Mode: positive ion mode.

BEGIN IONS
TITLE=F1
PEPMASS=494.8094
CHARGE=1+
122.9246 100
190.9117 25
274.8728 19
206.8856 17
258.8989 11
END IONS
Likely inorganic or metal-containing ion. Retention 1.8 min.

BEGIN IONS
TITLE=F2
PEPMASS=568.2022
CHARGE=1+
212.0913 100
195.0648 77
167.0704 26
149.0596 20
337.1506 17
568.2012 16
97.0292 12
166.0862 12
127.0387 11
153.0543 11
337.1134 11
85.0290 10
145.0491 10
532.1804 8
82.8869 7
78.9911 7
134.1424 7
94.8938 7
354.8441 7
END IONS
Ion formula probably C26H34NO13+. Retention 3.4 min.

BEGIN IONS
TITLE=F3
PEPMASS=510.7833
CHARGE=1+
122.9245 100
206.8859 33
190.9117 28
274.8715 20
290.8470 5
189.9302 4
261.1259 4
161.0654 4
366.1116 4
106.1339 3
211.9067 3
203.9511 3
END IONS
Likely inorganic or metal-containing ion. Retention 1.8 min.

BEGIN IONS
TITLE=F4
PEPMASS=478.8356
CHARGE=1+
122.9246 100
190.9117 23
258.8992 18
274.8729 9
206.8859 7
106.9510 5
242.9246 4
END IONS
Likely inorganic or metal-containing ion. Retention 1.8 min.

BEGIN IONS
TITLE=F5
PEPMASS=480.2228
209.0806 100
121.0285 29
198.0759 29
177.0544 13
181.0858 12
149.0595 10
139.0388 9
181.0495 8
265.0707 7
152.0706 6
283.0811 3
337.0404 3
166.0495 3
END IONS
Ion formula probably C24H34NO9+. Retention 3.7 min.

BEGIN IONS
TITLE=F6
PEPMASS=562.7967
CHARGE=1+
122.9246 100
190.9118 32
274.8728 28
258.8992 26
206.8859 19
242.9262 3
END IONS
Likely inorganic or metal-containing ion. Retention 1.8 min.

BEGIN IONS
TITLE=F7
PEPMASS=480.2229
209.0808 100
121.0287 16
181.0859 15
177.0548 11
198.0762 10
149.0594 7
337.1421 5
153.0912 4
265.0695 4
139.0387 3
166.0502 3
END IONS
Likely formula C24H30O9 ([M+NH4]+, ion C24H34NO9+). Retention 3.6 min.

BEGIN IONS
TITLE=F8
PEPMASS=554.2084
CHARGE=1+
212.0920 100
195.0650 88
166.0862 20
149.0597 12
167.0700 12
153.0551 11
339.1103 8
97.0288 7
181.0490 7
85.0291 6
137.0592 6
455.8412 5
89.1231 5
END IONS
Ion formula probably C22H36NO15+. This scan alone may not settle the call. Retention 2.0 min.

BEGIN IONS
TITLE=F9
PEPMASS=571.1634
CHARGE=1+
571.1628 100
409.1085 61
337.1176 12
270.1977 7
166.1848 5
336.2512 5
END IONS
Ion formula probably C23H32NaO15+. This scan alone may not settle the call. Retention 3.6 min.

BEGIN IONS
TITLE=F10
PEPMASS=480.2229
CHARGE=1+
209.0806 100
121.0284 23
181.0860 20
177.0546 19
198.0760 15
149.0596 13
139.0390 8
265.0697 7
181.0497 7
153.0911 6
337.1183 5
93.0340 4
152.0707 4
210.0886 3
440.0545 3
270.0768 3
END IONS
Ion formula probably C24H34NO9+. Retention 3.6 min.

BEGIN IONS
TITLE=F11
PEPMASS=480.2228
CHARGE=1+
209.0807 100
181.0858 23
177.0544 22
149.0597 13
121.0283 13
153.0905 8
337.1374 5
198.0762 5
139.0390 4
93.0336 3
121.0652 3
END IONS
Ion formula probably C24H34NO9+. Retention 3.6 min.

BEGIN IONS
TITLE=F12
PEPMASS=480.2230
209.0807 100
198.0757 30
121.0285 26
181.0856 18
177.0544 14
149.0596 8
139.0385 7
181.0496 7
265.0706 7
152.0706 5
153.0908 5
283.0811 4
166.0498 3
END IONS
Ion formula probably C24H34NO9+. Retention 3.6 min.

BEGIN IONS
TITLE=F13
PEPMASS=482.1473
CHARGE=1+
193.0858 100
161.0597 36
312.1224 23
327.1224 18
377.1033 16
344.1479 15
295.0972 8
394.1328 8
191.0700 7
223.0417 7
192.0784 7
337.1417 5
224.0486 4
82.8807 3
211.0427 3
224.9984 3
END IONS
Candidate ion formulas, none certain: C22H28NO9S+ (score 0.23, explains 88%). Retention 3.5 min.

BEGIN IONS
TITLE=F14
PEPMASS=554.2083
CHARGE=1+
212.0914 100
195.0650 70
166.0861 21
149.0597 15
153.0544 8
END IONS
Ion formula probably C22H36NO15+. This scan alone may not settle the call. Retention 2.0 min.

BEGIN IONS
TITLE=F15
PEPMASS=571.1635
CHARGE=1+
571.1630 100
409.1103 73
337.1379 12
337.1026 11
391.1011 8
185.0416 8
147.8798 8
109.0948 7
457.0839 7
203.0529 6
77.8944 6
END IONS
Tentatively Sibiricose A1, COc1cc(C=CC(=O)OCC2OC(OC3(CO)OC(CO)C(O)C3O)C(O)C(O)C2O)cc(OC)c1O or a related isomer (C23H32O15, [M+Na]+). This scan alone may not settle the call. Retention 3.5 min.

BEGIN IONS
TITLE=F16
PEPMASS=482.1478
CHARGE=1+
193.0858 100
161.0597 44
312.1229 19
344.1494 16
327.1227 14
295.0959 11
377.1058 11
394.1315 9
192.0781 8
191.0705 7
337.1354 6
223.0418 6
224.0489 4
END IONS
Candidate ion formulas, none certain: C22H28NO9S+ (score 0.64, explains 97%). Retention 3.5 min.

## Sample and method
Organism: Goeppertia zebrina
Mass spectrometer: Orbitrap Fusion
Study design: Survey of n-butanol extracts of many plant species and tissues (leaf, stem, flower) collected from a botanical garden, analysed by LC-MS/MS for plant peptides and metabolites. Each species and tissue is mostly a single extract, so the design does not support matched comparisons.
Material: stem
Setting: botanical garden, adult live plants
Dataset: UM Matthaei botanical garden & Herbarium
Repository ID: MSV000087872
